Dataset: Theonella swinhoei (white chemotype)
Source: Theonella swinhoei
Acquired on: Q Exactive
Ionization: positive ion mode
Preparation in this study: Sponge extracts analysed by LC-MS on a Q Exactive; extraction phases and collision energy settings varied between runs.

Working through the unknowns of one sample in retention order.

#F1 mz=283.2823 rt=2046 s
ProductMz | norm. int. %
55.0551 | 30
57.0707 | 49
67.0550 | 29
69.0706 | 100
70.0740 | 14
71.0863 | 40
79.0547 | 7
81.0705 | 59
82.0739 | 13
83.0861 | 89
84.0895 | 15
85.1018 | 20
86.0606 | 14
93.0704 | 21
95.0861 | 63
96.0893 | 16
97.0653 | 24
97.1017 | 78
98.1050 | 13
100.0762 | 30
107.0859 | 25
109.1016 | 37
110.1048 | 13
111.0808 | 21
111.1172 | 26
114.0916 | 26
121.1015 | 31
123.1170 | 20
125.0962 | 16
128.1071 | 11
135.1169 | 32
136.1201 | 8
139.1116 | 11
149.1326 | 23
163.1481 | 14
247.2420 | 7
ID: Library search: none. No formula scored well. Low-mass fragments fit 83.0861 C6H11+, 81.0705 C6H9+, 79.0547 C6H7+, 71.0863 C5H11+, 69.0706 C5H9+, 67.0550 C5H7+, 57.0707 C4H9+.

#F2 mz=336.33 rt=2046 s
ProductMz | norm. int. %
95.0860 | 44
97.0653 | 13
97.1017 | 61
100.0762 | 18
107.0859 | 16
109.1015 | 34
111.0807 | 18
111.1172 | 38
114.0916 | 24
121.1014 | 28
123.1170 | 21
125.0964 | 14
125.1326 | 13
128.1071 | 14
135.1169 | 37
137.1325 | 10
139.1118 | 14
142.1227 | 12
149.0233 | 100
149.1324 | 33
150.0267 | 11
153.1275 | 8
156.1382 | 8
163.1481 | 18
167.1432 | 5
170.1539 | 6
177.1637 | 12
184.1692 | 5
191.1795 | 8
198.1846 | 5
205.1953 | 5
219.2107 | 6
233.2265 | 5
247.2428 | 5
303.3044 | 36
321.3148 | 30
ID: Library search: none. No formula scored well. Low-mass fragments fit 135.1169 C10H15+, 125.1326 C9H17+, 125.0964 C8H13O+, 123.1170 C9H15+, 121.1014 C9H13+, 114.0916 C6H12NO+, 111.1172 C8H15+, 111.0807 C7H11O+, 109.1015 C8H13+, 107.0859 C8H11+, 100.0762 C5H10NO+, 97.1017 C7H13+, 97.0653 C6H9O+, 95.0860 C7H11+.

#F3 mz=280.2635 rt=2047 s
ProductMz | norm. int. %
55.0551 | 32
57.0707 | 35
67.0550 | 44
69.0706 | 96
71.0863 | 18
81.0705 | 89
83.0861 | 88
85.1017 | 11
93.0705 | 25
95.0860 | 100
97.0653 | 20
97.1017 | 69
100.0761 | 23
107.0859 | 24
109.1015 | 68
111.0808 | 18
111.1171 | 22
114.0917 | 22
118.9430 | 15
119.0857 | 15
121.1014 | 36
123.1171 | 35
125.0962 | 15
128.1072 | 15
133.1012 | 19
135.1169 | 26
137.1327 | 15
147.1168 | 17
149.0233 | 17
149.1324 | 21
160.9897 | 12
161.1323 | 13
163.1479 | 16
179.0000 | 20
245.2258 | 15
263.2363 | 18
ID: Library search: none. No formula scored well. Low-mass fragments fit 137.1327 C10H17+, 135.1169 C10H15+, 128.1072 C7H14NO+, 125.0962 C8H13O+, 123.1171 C9H15+, 121.1014 C9H13+, 114.0917 C6H12NO+, 111.1171 C8H15+, 111.0808 C7H11O+, 109.1015 C8H13+, 107.0859 C8H11+, 100.0761 C5H10NO+, 97.1017 C7H13+, 97.0653 C6H9O+, 95.0860 C7H11+, 93.0705 C7H9+, 85.1017 C6H13+, 83.0861 C6H11+, 81.0705 C6H9+, 71.0863 C5H11+, 69.0706 C5H9+, 67.0550 C5H7+, 57.0707 C4H9+.

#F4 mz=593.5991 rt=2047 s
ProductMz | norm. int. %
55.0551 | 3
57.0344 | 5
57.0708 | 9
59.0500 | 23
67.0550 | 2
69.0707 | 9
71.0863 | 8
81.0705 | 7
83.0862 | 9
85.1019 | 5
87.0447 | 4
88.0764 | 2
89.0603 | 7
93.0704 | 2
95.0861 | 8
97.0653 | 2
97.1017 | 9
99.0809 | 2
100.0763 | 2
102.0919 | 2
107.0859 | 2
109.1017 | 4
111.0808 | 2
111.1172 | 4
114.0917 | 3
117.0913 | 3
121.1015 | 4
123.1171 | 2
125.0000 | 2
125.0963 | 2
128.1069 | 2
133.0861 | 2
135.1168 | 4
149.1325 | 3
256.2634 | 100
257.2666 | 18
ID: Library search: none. No formula scored well. Low-mass fragments fit 97.1017 C7H13+, 95.0861 C7H11+, 89.0603 C4H9O2+, 83.0862 C6H11+, 81.0705 C6H9+, 71.0863 C5H11+, 69.0707 C5H9+, 59.0500 C3H7O+.

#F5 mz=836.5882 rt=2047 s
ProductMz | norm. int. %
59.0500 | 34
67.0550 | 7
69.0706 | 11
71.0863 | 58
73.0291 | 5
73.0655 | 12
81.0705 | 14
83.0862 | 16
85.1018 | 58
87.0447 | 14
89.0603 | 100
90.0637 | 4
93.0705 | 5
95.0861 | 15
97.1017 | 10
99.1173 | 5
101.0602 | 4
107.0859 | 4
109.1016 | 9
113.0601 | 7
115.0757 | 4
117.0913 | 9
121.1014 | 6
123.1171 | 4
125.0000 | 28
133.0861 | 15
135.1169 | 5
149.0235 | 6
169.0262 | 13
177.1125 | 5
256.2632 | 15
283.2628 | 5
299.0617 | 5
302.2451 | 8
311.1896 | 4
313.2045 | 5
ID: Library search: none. No formula scored well. Low-mass fragments fit 135.1169 C10H15+, 133.0861 C6H13O3+, 121.1014 C9H13+, 117.0913 C6H13O2+, 113.0601 C6H9O2+, 109.1016 C8H13+, 97.1017 C7H13+, 95.0861 C7H11+, 89.0603 C4H9O2+, 87.0447 C4H7O2+, 85.1018 C6H13+, 83.0862 C6H11+, 81.0705 C6H9+, 73.0655 C4H9O+, 73.0291 C3H5O2+, 71.0863 C5H11+, 69.0706 C5H9+, 67.0550 C5H7+, 59.0500 C3H7O+.

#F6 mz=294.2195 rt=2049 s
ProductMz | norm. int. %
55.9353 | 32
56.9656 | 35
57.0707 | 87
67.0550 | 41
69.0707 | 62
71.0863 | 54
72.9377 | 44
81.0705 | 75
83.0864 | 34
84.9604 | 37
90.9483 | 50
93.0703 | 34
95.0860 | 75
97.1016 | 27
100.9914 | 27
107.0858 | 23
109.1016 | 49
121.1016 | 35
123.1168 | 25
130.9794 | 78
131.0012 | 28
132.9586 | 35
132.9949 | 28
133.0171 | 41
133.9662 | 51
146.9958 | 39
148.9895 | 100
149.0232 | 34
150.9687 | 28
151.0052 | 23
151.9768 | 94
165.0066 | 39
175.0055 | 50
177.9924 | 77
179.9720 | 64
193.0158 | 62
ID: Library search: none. No formula scored well. Low-mass fragments fit 123.1168 C9H15+, 121.1016 C9H13+, 109.1016 C8H13+, 107.0858 C8H11+, 97.1016 C7H13+, 95.0860 C7H11+, 93.0703 C7H9+, 83.0864 C6H11+, 81.0705 C6H9+, 71.0863 C5H11+, 69.0707 C5H9+, 67.0550 C5H7+, 57.0707 C4H9+.

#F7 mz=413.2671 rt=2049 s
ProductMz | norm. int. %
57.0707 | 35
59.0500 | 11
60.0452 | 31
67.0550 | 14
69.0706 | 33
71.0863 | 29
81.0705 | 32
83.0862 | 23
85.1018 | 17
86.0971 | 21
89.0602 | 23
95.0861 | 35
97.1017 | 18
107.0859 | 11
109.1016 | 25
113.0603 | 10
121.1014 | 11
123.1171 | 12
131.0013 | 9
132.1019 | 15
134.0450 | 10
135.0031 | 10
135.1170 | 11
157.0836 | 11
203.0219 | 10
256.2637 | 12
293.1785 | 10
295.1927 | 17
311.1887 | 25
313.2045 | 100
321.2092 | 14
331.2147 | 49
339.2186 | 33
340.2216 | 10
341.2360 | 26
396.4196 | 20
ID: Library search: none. No formula scored well. Low-mass fragments fit 135.1170 C10H15+, 123.1171 C9H15+, 121.1014 C9H13+, 113.0603 C6H9O2+, 109.1016 C8H13+, 107.0859 C8H11+, 97.1017 C7H13+, 95.0861 C7H11+, 89.0602 C4H9O2+, 86.0971 C5H12N+, 85.1018 C6H13+, 83.0862 C6H11+, 81.0705 C6H9+, 71.0863 C5H11+, 69.0706 C5H9+, 67.0550 C5H7+, 60.0452 C2H6NO+, 59.0500 C3H7O+.

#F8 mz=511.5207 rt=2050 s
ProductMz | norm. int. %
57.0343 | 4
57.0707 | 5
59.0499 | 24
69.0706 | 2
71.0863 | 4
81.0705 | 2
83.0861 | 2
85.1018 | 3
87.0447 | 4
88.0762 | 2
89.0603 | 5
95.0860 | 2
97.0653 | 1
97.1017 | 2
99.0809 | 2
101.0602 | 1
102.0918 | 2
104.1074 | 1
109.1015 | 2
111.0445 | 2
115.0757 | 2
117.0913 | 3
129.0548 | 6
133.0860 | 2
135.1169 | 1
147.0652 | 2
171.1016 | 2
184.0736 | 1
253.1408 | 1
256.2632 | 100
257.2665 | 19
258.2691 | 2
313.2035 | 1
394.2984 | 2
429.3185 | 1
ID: Possibly a dimer of the ion at 256.2632. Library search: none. No formula scored well. Low-mass fragments fit 129.0548 C6H9O3+, 89.0603 C4H9O2+, 59.0499 C3H7O+.

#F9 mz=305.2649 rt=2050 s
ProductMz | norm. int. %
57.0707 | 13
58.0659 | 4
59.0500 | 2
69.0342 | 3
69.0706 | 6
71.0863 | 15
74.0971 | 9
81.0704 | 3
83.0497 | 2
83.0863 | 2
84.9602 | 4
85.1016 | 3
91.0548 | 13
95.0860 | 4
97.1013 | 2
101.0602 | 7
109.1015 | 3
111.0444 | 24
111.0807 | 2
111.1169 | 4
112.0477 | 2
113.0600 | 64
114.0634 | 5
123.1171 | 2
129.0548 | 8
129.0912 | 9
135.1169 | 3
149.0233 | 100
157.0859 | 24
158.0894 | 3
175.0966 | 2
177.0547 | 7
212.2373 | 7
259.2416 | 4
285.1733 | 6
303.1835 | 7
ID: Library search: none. No formula scored well. Low-mass fragments fit 101.0602 C5H9O2+, 91.0548 C7H7+, 74.0971 C4H12N+, 71.0863 C5H11+, 69.0706 C5H9+, 57.0707 C4H9+.

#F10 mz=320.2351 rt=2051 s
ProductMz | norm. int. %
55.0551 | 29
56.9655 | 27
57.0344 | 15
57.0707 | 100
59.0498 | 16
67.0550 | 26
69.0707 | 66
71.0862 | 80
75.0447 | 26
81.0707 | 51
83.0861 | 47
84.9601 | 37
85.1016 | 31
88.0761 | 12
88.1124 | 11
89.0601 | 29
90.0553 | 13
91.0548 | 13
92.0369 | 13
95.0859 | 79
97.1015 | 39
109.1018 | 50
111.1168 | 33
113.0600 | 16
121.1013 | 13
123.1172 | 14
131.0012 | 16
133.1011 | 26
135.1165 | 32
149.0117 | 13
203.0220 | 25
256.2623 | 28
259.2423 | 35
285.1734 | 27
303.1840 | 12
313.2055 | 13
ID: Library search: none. No formula scored well. Low-mass fragments fit 123.1172 C9H15+, 121.1013 C9H13+, 113.0600 C6H9O2+, 111.1168 C8H15+, 109.1018 C8H13+, 97.1015 C7H13+, 95.0859 C7H11+, 91.0548 C7H7+, 90.0553 C3H8NO2+, 89.0601 C4H9O2+, 88.1124 C5H14N+, 88.0761 C4H10NO+, 85.1016 C6H13+, 83.0861 C6H11+, 81.0707 C6H9+, 75.0447 C3H7O2+, 71.0862 C5H11+, 69.0707 C5H9+, 67.0550 C5H7+, 59.0498 C3H7O+, 57.0707 C4H9+.

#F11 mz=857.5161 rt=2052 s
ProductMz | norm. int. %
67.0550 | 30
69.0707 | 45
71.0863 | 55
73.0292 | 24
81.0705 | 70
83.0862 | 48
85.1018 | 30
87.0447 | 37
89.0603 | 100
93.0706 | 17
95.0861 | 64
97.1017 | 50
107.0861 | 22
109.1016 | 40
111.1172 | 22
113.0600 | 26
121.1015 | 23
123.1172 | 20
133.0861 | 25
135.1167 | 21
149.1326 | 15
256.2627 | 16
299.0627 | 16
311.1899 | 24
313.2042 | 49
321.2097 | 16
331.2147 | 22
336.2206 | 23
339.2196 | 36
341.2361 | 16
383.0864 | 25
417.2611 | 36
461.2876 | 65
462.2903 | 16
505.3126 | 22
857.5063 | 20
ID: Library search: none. No formula scored well. Low-mass fragments fit 149.1326 C11H17+, 133.0861 C6H13O3+, 123.1172 C9H15+, 121.1015 C9H13+, 113.0600 C6H9O2+, 111.1172 C8H15+, 109.1016 C8H13+, 107.0861 C8H11+, 97.1017 C7H13+, 95.0861 C7H11+, 93.0706 C7H9+, 89.0603 C4H9O2+, 87.0447 C4H7O2+, 85.1018 C6H13+, 83.0862 C6H11+, 81.0705 C6H9+, 73.0292 C3H5O2+, 71.0863 C5H11+, 69.0707 C5H9+, 67.0550 C5H7+.

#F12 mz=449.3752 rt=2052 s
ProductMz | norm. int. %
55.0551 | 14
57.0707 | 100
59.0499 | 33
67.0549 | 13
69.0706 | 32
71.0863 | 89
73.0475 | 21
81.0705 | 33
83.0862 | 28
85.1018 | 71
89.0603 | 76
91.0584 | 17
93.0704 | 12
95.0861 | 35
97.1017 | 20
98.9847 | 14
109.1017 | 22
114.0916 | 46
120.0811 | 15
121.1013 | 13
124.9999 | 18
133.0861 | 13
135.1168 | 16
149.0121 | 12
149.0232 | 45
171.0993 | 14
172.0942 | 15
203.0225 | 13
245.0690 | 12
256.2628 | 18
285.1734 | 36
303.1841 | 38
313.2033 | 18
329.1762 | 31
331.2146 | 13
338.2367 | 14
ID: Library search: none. No formula scored well. Low-mass fragments fit 135.1168 C10H15+, 133.0861 C6H13O3+, 121.1013 C9H13+, 120.0811 C8H10N+, 114.0916 C6H12NO+, 109.1017 C8H13+, 97.1017 C7H13+, 95.0861 C7H11+, 93.0704 C7H9+, 89.0603 C4H9O2+, 85.1018 C6H13+, 83.0862 C6H11+, 81.0705 C6H9+, 71.0863 C5H11+, 69.0706 C5H9+, 67.0549 C5H7+, 59.0499 C3H7O+, 57.0707 C4H9+.

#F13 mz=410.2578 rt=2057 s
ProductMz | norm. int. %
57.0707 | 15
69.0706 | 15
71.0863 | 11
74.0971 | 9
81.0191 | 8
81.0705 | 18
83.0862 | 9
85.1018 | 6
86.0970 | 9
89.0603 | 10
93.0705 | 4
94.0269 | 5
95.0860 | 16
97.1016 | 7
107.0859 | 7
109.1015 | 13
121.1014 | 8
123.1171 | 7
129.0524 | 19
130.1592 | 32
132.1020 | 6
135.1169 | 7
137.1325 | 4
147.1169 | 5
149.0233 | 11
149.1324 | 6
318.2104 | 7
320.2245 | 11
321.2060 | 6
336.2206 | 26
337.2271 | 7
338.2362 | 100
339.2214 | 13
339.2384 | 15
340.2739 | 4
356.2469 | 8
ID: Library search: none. No formula scored well. Low-mass fragments fit 135.1169 C10H15+, 130.1592 C8H20N+, 123.1171 C9H15+, 121.1014 C9H13+, 109.1015 C8H13+, 107.0859 C8H11+, 97.1016 C7H13+, 95.0860 C7H11+, 89.0603 C4H9O2+, 86.0970 C5H12N+, 85.1018 C6H13+, 83.0862 C6H11+, 81.0705 C6H9+, 74.0971 C4H12N+, 71.0863 C5H11+, 69.0706 C5H9+, 57.0707 C4H9+.

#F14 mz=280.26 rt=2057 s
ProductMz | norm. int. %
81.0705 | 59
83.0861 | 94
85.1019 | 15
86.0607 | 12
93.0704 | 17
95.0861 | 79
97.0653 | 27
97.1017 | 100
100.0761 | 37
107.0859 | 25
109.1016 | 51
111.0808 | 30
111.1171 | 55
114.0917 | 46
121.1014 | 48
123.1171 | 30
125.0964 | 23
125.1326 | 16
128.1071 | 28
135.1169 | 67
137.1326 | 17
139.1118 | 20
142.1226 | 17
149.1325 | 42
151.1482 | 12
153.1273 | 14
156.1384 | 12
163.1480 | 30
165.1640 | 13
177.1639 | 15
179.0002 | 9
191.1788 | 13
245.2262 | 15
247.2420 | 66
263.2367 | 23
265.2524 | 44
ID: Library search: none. No formula scored well. Low-mass fragments fit 85.1019 C6H13+.

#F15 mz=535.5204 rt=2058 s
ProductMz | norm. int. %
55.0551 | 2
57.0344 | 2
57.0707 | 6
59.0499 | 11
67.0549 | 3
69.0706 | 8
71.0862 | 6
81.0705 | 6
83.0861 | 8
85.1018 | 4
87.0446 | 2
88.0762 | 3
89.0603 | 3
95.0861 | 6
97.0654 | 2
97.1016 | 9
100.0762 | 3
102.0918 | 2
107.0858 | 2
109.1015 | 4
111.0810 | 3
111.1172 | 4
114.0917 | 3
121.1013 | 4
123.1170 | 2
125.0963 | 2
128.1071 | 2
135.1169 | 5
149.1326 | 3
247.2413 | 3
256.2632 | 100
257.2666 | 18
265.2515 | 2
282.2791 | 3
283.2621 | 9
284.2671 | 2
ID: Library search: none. No formula scored well. Low-mass fragments fit 135.1169 C10H15+, 97.1016 C7H13+, 95.0861 C7H11+, 83.0861 C6H11+, 81.0705 C6H9+, 71.0862 C5H11+, 69.0706 C5H9+, 59.0499 C3H7O+, 57.0707 C4H9+.

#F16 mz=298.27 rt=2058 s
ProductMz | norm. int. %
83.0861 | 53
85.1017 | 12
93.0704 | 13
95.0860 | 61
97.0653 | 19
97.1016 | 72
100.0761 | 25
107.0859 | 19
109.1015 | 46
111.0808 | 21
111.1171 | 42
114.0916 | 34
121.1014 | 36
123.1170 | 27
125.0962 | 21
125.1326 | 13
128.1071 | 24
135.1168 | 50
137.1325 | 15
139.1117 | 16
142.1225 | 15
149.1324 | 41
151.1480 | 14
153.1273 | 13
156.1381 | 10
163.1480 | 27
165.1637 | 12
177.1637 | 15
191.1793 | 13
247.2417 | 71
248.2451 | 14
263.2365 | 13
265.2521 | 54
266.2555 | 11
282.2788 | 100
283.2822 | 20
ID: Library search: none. No formula scored well. Low-mass fragments fit 97.1016 C7H13+, 97.0653 C6H9O+, 95.0860 C7H11+, 93.0704 C7H9+, 85.1017 C6H13+, 83.0861 C6H11+.
